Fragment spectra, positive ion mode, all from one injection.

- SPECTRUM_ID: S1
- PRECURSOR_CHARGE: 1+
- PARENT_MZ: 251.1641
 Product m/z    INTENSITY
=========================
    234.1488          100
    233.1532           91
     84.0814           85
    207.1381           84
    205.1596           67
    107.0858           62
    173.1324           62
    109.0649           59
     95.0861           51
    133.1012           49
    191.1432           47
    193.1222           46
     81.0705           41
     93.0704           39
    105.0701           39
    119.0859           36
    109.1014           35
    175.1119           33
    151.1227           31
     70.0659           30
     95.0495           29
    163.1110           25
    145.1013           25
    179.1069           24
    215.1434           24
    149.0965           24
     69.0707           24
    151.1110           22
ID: Losses from the precursor: H2O to 233.1532, 2 H2O to 215.1434, CH2O2 to 205.1596, C2H4O2 to 191.1432. Small ions: 173.1324 C13H17+, 149.0965 C10H13O+, 145.1013 C11H13+, 133.1012 C10H13+, 119.0859 C9H11+, 109.1014 C8H13+, 109.0649 C7H9O+, 107.0858 C8H11+, 105.0701 C8H9+, 95.0861 C7H11+, 95.0495 C6H7O+, 93.0704 C7H9+, 84.0814 C5H10N+, 81.0705 C6H9+, 70.0659 C4H8N+. Elutes at 2.4 min.

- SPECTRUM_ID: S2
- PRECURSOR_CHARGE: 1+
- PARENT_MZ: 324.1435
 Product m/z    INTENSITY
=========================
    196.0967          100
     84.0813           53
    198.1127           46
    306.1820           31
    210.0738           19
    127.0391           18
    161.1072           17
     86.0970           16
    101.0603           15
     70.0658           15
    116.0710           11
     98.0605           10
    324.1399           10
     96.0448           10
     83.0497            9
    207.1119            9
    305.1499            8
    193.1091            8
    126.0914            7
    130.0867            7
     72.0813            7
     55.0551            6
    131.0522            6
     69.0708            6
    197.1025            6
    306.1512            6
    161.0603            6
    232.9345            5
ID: Ion formula probably C16H22NO6+. Elutes at 2.3 min.
Assigned peaks: 198.1127 C10H16NO3+; 196.0967 C10H14NO3+; 161.0603 C10H9O2+; 130.0867 C6H12NO2+; 127.0391 C6H7O3+; 126.0914 C7H12NO+; 116.0710 C5H10NO2+; 101.0603 C5H9O2+; 98.0605 C5H8NO+; 96.0448 C5H6NO+; 86.0970 C5H12N+; 84.0813 C5H10N+; 83.0497 C5H7O+; 72.0813 C4H10N+; 70.0658 C4H8N+; 69.0708 C5H9+; 55.0551 C4H7+

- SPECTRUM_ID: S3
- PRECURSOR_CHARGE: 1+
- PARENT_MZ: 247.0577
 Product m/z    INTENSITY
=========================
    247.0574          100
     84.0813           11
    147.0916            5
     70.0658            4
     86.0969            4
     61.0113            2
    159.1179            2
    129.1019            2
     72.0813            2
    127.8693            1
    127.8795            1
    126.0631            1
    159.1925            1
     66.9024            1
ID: Small ions: 86.0969 C5H12N+, 84.0813 C5H10N+, 72.0813 C4H10N+. Elutes at 2.3 min.

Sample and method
Source: Rattus norvegicus
Mass spectrometer: Q Exactive
Sample: latitude and longitude as deposited: 42.06 N, 87.67 W; strain: Sprague Dawley; extract: methanol-water methanol-water (1:1); time: time point 1; treatment: control diet; material: feces; method: C18 reverse phase, positive mode, Q Exactive
Data set: ONR Primary - Stool and Plasma
